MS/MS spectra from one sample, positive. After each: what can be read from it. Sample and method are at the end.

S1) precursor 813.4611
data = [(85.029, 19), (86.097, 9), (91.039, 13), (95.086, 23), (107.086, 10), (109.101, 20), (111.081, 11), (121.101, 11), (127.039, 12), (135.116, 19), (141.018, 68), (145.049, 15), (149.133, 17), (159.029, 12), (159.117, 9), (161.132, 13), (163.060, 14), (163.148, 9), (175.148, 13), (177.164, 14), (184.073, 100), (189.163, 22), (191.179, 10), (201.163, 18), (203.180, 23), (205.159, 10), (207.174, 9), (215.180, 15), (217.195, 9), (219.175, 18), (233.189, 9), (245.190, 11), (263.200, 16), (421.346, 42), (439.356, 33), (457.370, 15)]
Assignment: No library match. No formula scored well. Small ions: 163.148 C12H19+, 163.060 C6H11O5+, 161.132 C12H17+, 159.117 C12H15+, 159.029 C6H7O5+, 149.133 C11H17+, 141.018 C6H5O4+, 135.116 C10H15+, 127.039 C6H7O3+, 121.101 C9H13+, 111.081 C7H11O+, 109.101 C8H13+, 107.086 C8H11+, 95.086 C7H11+, 91.039 C3H7O3+, 86.097 C5H12N+. It comes off at 9.7 min.

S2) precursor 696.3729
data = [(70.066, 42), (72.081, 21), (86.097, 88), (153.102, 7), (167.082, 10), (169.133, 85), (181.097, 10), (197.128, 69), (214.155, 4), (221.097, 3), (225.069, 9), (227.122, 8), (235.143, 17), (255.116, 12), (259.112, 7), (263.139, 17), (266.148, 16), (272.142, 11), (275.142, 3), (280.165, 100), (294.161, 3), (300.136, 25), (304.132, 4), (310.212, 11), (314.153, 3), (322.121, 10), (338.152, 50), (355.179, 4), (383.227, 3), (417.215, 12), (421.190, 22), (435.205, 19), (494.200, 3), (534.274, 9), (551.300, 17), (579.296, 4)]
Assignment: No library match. No formula scored well. Small ions: 169.133 C9H17N2O+, 167.082 C8H11N2O2+, 153.102 C8H13N2O+, 86.097 C5H12N+. Possible markers: 86.097 (leucine or isoleucine immonium). It comes off at 9.8 min.

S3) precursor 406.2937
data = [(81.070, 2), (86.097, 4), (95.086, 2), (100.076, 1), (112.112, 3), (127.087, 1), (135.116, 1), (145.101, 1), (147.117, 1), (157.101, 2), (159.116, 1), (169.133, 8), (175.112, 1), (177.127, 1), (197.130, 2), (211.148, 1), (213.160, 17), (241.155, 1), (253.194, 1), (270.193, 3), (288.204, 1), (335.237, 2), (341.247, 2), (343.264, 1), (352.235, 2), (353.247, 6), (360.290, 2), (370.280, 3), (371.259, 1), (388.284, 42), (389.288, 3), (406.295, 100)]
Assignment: Likely formula C24H39NO4 ([M+H]+, ion C24H40NO4+). (p = 0.78). It comes off at 9.8 min.
Chance of each structure for C24H39NO4 [M+H]+: CC(CCC(=O)O)C1CCC2C3NC(=O)CC4CC(O)CCC4(C)C3CCC12C (0.12); not listed (0.88)
Annotated peaks: 406.295: C24H40NO4+ (precursor); 388.284: C24H38NO3+ (H2O lost); 353.247: C24H33O2+ (2 H2O + NH3 lost); 335.237: C24H31O+ (H9NO3 lost); 112.112: C7H14N+; 86.097: C5H12N+

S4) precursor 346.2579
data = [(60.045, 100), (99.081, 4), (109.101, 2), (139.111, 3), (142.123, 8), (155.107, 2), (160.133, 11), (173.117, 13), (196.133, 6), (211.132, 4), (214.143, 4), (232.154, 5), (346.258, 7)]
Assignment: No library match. No formula scored well. Small ions: 173.117 C9H17O3+, 160.133 C8H18NO2+, 142.123 C8H16NO+. It comes off at 9.9 min.

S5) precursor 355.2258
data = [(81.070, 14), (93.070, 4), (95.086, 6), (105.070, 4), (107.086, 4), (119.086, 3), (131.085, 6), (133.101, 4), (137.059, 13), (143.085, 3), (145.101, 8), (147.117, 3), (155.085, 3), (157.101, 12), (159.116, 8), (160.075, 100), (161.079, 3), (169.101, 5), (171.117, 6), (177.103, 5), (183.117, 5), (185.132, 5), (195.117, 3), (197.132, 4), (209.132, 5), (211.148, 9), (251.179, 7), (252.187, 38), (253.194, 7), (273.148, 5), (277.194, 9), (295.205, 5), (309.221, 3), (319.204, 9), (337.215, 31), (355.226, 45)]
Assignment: Ion formula C23H31O3+; adduct and structure open. (p = 1.00). It comes off at 9.7 min.
Chance of each structure: Gitoxigenin, CC12CCC(O)CC1CCC1C2CCC2(C)C(C3=CC(=O)OC3)C(O)CC12O as [M+H-2H2O]+ (0.15); CC(=O)OC1CCC2(C)C(=CCC3C2CCC2(C)C3CC3OC32C(C)=O)C1 as [M+H-H2O]+ (0.03); not listed (0.82)
Annotated peaks: 355.226: C23H31O3+ (precursor); 337.215: C23H29O2+ (H2O lost); 295.205: C21H27O+ (C2H4O2 lost); 277.194: C21H25+ (C2H6O3 lost); 273.148: C17H21O3+ (C6H10 lost); 253.194: C19H25+; 252.187: C19H24+•; 251.179: C19H23+; 211.148: C16H19+; 209.132: C16H17+; 185.132: C14H17+; 183.117: C14H15+; 171.117: C13H15+; 169.101: C13H13+; 159.116: C12H15+; 157.101: C12H13+; 145.101: C11H13+; 137.059: C8H9O2+; 131.085: C10H11+; 107.086: C8H11+; 105.070: C8H9+; 95.086: C7H11+; 81.070: C6H9+

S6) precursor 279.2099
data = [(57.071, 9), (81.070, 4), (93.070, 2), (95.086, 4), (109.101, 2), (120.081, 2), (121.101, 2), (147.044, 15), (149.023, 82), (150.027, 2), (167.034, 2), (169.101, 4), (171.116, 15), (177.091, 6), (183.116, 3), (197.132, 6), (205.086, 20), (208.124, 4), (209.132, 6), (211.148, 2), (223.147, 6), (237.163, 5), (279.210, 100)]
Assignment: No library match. No formula scored well. Small ions: 171.116 C13H15+, 169.101 C13H13+. It comes off at 9.8 min.

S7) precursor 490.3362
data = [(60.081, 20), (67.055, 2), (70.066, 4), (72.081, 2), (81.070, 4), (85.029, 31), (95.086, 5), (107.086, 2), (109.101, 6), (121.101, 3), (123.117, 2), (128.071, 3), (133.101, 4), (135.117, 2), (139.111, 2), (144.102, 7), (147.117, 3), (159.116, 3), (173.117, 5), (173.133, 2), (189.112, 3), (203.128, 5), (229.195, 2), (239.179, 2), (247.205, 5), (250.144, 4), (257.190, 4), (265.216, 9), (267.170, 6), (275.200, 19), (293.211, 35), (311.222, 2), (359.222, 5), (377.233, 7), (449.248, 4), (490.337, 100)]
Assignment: Ion formula probably C25H48NO8+. (p = 0.88). It comes off at 9.8 min.
Annotated peaks: 490.337: C25H48NO8+ (precursor); 377.233: C22H33O5+; 359.222: C22H31O4+; 311.222: C18H31O4+; 265.216: C17H29O2+; 257.190: C18H25O+; 250.144: C14H20NO3+; 247.205: C17H27O+; 239.179: C18H23+; 229.195: C17H25+; 203.128: C10H19O4+; 189.112: C9H17O4+; 173.133: C13H17+; 173.117: C9H17O3+; 159.116: C12H15+; 147.117: C11H15+; 144.102: C7H14NO2+; 139.111: C9H15O+; 135.117: C10H15+; 133.101: C10H13+; 128.071: C6H10NO2+; 123.117: C9H15+; 121.101: C9H13+; 109.101: C8H13+; 107.086: C8H11+; 95.086: C7H11+; 85.029: C4H5O2+; 81.070: C6H9+; 72.081: C4H10N+; 70.066: C4H8N+; 67.055: C5H7+; 60.081: C3H10N+

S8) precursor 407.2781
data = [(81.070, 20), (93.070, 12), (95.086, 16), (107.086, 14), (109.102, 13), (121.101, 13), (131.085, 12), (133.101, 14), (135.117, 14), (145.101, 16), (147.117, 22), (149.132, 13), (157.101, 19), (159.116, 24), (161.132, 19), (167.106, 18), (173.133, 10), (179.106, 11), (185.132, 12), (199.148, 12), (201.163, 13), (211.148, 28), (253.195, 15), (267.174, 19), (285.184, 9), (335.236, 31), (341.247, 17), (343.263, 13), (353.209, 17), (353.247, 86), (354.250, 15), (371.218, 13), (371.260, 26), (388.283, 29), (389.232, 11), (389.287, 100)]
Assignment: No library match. No formula scored well. Neutral losses: 3 H2O to 353.247, CH2O2 + H2O to 343.263. Small ions: 173.133 C13H17+, 161.132 C12H17+, 159.116 C12H15+, 157.101 C12H13+, 149.132 C11H17+, 147.117 C11H15+, 145.101 C11H13+, 135.117 C10H15+, 133.101 C10H13+, 131.085 C10H11+, 121.101 C9H13+, 107.086 C8H11+, 95.086 C7H11+, 93.070 C7H9+, 81.070 C6H9+. It comes off at 9.8 min.

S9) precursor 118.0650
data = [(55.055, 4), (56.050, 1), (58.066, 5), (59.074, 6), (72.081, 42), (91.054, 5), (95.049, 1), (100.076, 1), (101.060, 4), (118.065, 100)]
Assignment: Ion formula probably C8H8N+. It comes off at 9.8 min.

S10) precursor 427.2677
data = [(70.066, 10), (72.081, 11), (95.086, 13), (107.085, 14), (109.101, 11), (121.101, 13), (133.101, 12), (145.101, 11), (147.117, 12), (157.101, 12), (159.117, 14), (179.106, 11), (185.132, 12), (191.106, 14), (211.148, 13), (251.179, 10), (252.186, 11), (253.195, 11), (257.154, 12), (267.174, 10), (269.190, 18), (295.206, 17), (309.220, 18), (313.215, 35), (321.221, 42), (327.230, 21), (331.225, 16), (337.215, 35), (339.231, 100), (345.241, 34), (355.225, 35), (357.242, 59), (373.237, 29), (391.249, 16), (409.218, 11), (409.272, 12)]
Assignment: Ion formula probably C23H39O7+. It comes off at 10.0 min.

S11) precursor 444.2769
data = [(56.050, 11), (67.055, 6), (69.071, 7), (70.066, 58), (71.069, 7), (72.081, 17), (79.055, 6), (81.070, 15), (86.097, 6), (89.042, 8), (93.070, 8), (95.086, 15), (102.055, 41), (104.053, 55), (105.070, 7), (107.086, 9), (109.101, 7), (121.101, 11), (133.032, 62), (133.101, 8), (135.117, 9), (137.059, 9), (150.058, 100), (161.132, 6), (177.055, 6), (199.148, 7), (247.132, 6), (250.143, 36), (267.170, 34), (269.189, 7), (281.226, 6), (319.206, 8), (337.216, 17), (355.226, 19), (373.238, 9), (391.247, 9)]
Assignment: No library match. No formula scored well. Small ions: 161.132 C12H17+, 135.117 C10H15+, 133.101 C10H13+, 121.101 C9H13+, 109.101 C8H13+, 107.086 C8H11+, 105.070 C8H9+, 102.055 C4H8NO2+, 95.086 C7H11+, 93.070 C7H9+, 81.070 C6H9+. It comes off at 9.9 min.

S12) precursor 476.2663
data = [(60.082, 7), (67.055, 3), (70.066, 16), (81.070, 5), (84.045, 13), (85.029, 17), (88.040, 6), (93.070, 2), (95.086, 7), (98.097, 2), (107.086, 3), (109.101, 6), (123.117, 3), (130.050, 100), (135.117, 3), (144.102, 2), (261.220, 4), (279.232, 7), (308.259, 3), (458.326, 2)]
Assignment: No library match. Candidate ion formulas, none certain: C23H42NO7S+ (77% of fragment height). Assuming C23H42NO7S+: assigned ions: 279.232 C18H31O2+, 261.220 C18H29O+, 130.050 C5H8NO3+, 109.101 C8H13+, 95.086 C7H11+, 88.040 C3H6NO2+, 85.029 C4H5O2+, 84.045 C4H6NO+, 81.070 C6H9+, 70.066 C4H8N+, 60.082 C3H10N+. It comes off at 9.9 min.

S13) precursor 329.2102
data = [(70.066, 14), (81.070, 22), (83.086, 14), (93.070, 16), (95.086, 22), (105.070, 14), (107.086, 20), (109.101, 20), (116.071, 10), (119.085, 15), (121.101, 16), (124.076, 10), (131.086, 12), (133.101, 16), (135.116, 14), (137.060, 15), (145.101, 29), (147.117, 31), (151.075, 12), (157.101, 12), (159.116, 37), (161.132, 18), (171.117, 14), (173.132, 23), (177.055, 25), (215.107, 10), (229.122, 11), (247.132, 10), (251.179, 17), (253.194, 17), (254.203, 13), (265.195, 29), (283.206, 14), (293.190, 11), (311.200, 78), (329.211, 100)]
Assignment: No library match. No formula scored well. Neutral losses: H2O to 311.200, 2 H2O to 293.190, CH2O2 to 283.206, CH2O2 + H2O to 265.195. Small ions: 173.132 C13H17+, 171.117 C13H15+, 161.132 C12H17+, 159.116 C12H15+, 157.101 C12H13+, 151.075 C9H11O2+, 147.117 C11H15+, 145.101 C11H13+, 137.060 C8H9O2+, 135.116 C10H15+, 133.101 C10H13+, 131.086 C10H11+, 124.076 C7H10NO+, 121.101 C9H13+, 119.085 C9H11+, 116.071 C5H10NO2+, 109.101 C8H13+, 107.086 C8H11+, 105.070 C8H9+, 95.086 C7H11+, 93.070 C7H9+, 83.086 C6H11+. It comes off at 9.7 min.

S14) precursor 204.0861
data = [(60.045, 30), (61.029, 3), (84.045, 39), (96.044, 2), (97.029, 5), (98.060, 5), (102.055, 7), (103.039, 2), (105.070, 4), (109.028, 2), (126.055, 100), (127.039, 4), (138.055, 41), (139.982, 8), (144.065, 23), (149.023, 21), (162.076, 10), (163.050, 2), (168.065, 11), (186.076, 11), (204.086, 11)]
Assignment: [M+H-H2O]+ of C8H15NO6; probably N-acetylglucosamine, CC(=O)NC1C(O)OC(CO)C(O)C1O or a near isomer. Class: Organooxygen compounds. (p = 0.76). It comes off at 9.7 min.
Chance of each structure for C8H15NO6 [M+H-H2O]+: N-acetylglucosamine, CC(=O)NC1C(O)OC(CO)C(O)C1O (0.22); N-Acetyl-D-Mannosamine, CC(=O)NC(C=O)C(O)C(O)C(O)CO (0.05); not listed (0.73)
Annotated peaks: 204.086: C8H14NO5+ (precursor); 186.076: C8H12NO4+ (H2O lost); 168.065: C8H10NO3+ (2 H2O lost); 162.076: C6H12NO4+ (C2H2O lost); 144.065: C6H10NO3+ (C2H4O2 lost); 138.055: C7H8NO2+ (CH6O3 lost); 127.039: C6H7O3+ (C2H7NO2 lost); 126.055: C6H8NO2+ (C2H6O3 lost); 102.055: C4H8NO2+; 98.060: C5H8NO+; 97.029: C5H5O2+; 84.045: C4H6NO+; 60.045: C2H6NO+

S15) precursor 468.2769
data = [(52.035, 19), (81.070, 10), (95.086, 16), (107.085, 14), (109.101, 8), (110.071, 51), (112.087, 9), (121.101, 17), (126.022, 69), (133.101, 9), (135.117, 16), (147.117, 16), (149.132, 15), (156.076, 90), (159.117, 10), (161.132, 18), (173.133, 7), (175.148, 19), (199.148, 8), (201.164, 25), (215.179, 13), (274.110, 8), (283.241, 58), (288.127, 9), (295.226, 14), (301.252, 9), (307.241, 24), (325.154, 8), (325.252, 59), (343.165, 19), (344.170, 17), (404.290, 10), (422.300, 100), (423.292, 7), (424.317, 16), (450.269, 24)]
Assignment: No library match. No formula scored well. Small ions: 173.133 C13H17+, 161.132 C12H17+, 159.117 C12H15+, 156.076 C6H10N3O2+, 149.132 C11H17+, 147.117 C11H15+, 135.117 C10H15+, 133.101 C10H13+, 121.101 C9H13+, 112.087 C5H10N3+, 110.071 C5H8N3+, 109.101 C8H13+, 107.085 C8H11+, 95.086 C7H11+, 81.070 C6H9+. Possible markers: 110.071 (histidine immonium). It comes off at 9.9 min.

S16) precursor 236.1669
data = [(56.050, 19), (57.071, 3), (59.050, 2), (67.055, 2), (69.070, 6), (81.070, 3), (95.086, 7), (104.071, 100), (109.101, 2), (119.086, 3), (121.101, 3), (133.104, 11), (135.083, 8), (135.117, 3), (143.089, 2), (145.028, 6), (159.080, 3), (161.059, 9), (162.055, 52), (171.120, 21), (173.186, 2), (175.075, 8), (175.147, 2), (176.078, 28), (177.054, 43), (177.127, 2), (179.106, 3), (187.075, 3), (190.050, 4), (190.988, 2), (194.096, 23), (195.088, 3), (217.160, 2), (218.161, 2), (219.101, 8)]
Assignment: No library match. No formula scored well. Small ions: 104.071 C4H10NO2+. It comes off at 9.8 min.

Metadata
Organism or sample type: Mus musculus
Treatment: high-fat diet
Project: The effect of Hyperoside in High-fat Fed mus on Metabolism
Accession: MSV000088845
